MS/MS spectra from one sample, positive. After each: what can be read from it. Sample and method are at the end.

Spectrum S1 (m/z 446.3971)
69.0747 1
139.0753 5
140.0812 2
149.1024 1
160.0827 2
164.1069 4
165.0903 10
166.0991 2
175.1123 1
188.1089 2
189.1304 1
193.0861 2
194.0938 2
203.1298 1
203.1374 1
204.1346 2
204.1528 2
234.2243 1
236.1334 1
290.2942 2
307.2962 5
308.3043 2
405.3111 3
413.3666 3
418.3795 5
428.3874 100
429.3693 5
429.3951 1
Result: Formula candidates: C29H52NO2+, score 0.85. The first would be C29H51NO2 as [M+H]+. Under C29H52NO2+: peaks explained: 428.3874 C29H50NO+, 164.1069 C10H14NO+, 139.0753 C8H11O2+. Precursor loses H2O to 428.3874. It comes off at 302 s.

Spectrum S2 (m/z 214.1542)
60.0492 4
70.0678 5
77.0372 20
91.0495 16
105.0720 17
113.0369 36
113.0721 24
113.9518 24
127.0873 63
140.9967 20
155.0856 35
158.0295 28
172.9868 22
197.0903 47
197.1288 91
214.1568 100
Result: Best ion formula, uncertain: C10H20N3O2+. This spectrum alone may not be enough to confirm it. It comes off at 306 s.

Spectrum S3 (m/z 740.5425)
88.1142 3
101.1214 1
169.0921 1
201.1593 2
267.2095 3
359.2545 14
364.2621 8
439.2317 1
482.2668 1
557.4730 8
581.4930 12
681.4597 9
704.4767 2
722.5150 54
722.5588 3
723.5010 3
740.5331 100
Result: Formula candidates: C43H75NNaO7+, score 0.09. It comes off at 308 s.

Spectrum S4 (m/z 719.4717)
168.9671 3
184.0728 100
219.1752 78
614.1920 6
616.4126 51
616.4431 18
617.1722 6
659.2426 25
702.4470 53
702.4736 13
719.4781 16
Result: Formula candidates: C42H63N4O6+, score 0.13. Precursor loses NH3 to 702.4470. It comes off at 310 s.

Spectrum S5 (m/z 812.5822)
184.0721 25
185.0799 2
186.0740 1
613.4489 2
629.4498 1
699.2844 1
725.5446 1
794.5738 100 C45H81NO8P+ (loss of H2O)
794.6402 1
812.5877 86 C45H83NO9P+ precursor
Result: C45H83NO9P+; most likely C45H82NO9P as [M+H]+. No structure assigned. Likely class: Glycerophospholipids. It comes off at 310 s.

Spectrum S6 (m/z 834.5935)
184.0721 19
236.2371 11 C16H30N+
264.2662 6
313.2761 2
474.4656 6 C32H60NO+
492.4775 45 C32H62NO2+
510.4885 8 C32H64NO3+
649.5198 5
651.5009 17
654.5306 2
697.5118 3
698.5399 2
772.4524 3
773.5018 2
774.5099 10
775.4968 31
776.4823 2
816.5842 100 C44H82NO12+ (loss of H2O)
817.5480 2
822.5176 2
Result: A weak lead: Hex2Cer 32:1;O2, C44H83NO13, [M+H]+. It comes off at 313 s.

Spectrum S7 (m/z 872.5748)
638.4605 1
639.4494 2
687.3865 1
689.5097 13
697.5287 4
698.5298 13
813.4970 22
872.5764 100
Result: Best ion formula, uncertain: C48H84NNaO9P+. Likely class: Glycerophospholipids. A better scan would help confirm this. It comes off at 316 s.

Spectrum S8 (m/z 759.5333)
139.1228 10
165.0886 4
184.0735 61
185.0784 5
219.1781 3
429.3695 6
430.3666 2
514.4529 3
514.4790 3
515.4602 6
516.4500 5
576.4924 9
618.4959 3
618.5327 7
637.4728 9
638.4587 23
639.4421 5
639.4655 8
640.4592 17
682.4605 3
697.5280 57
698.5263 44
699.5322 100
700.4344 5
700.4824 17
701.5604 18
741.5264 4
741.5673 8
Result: Formula candidates: C47H71N2O6+, score 0.17. By mass alone: 139.1228 C8H15N2+. It comes off at 317 s.

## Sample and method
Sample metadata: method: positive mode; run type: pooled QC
Data set: Metabolomics Workbench ST000674 - GNPS - Bmal1-ethanol based diet and liver injury
MassIVE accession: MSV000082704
